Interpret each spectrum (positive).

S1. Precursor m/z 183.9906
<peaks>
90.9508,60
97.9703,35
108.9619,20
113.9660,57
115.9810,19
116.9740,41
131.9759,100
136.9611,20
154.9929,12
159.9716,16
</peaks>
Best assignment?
Reads as inorganic or metal-containing ion. It comes off at 1.1 min.

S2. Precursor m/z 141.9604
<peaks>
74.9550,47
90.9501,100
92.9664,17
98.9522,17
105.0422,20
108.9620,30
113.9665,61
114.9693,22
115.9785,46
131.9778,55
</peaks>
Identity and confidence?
Reads as inorganic or metal-containing ion. It comes off at 1.1 min.

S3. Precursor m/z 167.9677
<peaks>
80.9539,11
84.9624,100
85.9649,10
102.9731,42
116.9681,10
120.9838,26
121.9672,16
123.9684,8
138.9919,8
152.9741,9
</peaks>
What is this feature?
Reads as inorganic or metal-containing ion. It comes off at 1.1 min.

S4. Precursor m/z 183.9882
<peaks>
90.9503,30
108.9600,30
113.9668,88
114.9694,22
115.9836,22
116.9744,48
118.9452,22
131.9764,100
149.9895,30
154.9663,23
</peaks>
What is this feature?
Reads as inorganic or metal-containing ion. It comes off at 1.1 min.

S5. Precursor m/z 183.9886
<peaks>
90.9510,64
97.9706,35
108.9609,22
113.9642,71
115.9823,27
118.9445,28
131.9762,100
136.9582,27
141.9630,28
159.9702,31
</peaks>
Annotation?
Reads as inorganic or metal-containing ion. It comes off at 1.2 min.

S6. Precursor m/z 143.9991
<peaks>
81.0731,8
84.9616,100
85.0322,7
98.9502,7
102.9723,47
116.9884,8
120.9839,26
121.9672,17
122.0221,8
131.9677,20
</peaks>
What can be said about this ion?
Reads as inorganic or metal-containing ion. It comes off at 1.2 min.

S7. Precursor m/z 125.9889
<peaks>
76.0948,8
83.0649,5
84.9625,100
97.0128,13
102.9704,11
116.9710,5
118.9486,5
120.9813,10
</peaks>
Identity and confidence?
Probably not a sample metabolite as such: iron adduct ion, FeC3H6N2+. A better scan would help confirm this. It comes off at 1.2 min.

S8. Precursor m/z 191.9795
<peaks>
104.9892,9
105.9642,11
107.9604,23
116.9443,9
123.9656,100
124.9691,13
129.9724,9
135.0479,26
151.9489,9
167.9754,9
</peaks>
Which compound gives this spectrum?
Formula candidates: C5H6NO3S2+ (score 0.12, explains 33%). It comes off at 1.2 min.

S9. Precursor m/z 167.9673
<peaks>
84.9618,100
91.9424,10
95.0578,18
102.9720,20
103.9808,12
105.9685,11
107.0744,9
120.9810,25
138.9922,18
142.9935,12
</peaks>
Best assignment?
Reads as inorganic or metal-containing ion. A better scan would help confirm this. It comes off at 1.3 min.

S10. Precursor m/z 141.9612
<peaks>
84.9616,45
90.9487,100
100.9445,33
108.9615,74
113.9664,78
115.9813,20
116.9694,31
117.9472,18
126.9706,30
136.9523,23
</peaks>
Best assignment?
Reads as inorganic or metal-containing ion. A better scan would help confirm this. It comes off at 1.3 min.

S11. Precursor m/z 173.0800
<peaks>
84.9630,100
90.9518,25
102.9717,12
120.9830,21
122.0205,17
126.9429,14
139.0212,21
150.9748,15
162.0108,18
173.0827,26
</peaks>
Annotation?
Reads as inorganic or metal-containing ion. A better scan would help confirm this. It comes off at 1.3 min.

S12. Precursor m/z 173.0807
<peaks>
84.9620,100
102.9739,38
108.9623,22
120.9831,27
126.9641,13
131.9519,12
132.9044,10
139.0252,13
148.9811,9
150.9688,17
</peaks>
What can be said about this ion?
Reads as inorganic or metal-containing ion. A better scan would help confirm this. It comes off at 1.3 min.

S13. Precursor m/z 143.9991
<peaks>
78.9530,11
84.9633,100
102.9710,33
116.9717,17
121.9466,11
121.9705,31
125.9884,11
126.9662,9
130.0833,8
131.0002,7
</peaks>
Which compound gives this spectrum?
Reads as inorganic or metal-containing ion. A better scan would help confirm this. It comes off at 1.3 min.

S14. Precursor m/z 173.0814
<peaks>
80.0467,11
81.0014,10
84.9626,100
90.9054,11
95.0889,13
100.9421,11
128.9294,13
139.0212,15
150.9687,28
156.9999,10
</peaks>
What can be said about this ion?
Reads as inorganic or metal-containing ion. A better scan would help confirm this. It comes off at 1.3 min.

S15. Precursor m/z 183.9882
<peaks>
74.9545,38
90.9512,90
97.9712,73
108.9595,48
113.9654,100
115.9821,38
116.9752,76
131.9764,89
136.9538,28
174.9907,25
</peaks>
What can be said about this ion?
Reads as inorganic or metal-containing ion. It comes off at 1.4 min.

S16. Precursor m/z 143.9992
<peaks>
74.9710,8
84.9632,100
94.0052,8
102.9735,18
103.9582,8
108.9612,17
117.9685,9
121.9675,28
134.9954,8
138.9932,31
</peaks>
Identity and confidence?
Reads as inorganic or metal-containing ion. It comes off at 1.4 min.

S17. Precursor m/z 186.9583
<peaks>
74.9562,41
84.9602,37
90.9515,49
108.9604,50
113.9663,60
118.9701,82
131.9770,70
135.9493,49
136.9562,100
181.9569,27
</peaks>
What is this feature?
Reads as inorganic or metal-containing ion. A better scan would help confirm this. It comes off at 1.4 min.

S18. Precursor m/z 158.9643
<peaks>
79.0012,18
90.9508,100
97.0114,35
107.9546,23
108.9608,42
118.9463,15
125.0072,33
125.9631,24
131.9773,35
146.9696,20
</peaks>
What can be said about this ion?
Reads as inorganic or metal-containing ion. It comes off at 1.4 min.

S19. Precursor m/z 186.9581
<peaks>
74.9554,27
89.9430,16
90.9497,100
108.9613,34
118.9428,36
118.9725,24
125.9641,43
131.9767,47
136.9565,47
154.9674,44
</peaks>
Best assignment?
Reads as inorganic or metal-containing ion. A better scan would help confirm this. It comes off at 1.4 min.

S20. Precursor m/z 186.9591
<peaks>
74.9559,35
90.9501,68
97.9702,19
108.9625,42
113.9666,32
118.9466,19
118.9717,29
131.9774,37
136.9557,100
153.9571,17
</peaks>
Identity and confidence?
Reads as inorganic or metal-containing ion. It comes off at 1.5 min.

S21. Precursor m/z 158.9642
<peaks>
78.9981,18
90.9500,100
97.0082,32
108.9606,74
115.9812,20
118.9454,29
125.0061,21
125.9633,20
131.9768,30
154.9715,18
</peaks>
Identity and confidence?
Reads as inorganic or metal-containing ion. It comes off at 1.5 min.

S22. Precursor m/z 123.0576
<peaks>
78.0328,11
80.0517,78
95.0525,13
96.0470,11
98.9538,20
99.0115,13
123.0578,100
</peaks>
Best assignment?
Precursor loses HCN to 96.0470, HNCO to 80.0517. It comes off at 1.5 min.

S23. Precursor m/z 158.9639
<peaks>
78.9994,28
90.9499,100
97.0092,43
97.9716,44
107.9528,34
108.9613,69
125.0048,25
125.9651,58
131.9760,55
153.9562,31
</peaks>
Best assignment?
Reads as inorganic or metal-containing ion. It comes off at 1.5 min.

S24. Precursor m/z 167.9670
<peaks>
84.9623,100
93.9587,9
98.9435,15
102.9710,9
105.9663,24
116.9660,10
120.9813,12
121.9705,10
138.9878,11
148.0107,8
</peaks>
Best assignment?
Reads as inorganic or metal-containing ion. A better scan would help confirm this. It comes off at 1.5 min.

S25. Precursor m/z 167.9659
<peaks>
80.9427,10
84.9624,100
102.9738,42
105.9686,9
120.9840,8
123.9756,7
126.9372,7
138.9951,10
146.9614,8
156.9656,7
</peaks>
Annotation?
Reads as inorganic or metal-containing ion. It comes off at 1.6 min.

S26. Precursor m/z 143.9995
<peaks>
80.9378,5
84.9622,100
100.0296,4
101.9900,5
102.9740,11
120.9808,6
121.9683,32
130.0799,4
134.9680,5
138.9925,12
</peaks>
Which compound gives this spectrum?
Reads as inorganic or metal-containing ion. It comes off at 1.6 min.

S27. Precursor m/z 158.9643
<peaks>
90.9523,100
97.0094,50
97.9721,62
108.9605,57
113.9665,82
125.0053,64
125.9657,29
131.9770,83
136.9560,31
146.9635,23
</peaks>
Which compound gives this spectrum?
Reads as inorganic or metal-containing ion. It comes off at 1.6 min.

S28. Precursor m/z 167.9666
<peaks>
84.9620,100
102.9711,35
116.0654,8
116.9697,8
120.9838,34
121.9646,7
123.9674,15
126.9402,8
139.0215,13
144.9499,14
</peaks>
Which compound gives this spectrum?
Reads as inorganic or metal-containing ion. It comes off at 1.6 min.

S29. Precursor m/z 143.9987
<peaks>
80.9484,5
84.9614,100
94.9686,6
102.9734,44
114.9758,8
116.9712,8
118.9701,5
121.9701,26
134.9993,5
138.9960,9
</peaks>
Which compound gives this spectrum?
Reads as inorganic or metal-containing ion. It comes off at 1.6 min.

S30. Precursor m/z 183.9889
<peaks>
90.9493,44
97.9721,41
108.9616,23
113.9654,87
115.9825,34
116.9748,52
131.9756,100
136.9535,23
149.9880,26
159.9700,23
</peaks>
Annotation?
Reads as inorganic or metal-containing ion. It comes off at 1.7 min.

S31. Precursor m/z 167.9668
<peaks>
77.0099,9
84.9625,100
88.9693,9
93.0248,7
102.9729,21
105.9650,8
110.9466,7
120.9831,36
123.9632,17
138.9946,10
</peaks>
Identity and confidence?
Reads as inorganic or metal-containing ion. It comes off at 1.7 min.

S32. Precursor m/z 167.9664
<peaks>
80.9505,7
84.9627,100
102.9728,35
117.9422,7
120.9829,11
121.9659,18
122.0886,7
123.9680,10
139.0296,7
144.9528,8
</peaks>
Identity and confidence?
Reads as inorganic or metal-containing ion. It comes off at 1.7 min.

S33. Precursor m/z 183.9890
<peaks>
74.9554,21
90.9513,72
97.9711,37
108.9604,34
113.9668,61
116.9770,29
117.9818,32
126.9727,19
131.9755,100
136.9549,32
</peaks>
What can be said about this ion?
Reads as inorganic or metal-containing ion. It comes off at 1.8 min.

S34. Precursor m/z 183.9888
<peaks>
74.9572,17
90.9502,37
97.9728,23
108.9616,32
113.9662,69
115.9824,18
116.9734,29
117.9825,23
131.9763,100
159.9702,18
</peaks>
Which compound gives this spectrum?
Reads as inorganic or metal-containing ion. It comes off at 1.8 min.

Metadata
Organisms in the study include: Mus musculus, Leishmania major
Acquired on: maXis
Study: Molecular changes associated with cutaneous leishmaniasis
